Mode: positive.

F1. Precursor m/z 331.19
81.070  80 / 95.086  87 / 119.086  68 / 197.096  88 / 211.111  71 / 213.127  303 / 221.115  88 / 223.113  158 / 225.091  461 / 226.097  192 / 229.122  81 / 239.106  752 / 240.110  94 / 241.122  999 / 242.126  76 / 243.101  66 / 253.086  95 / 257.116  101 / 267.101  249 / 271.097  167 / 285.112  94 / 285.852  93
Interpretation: Fragments with one fitting formula: 119.086 C9H11+, 95.086 C7H11+, 81.070 C6H9+. tR 244 s.

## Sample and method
Organism or sample type: Euphorbiaceae
MS platform: Q-Exactive Plus
Preparation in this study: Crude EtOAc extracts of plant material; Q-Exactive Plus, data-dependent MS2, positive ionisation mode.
Material: plant crude extract
Extract: ethyl acetate
Method: Q-Exactive Plus, ddMS2, positive mode
Setting: New Caledonia
Data set: New Caledonian Euphorbiaceae part1
MassIVE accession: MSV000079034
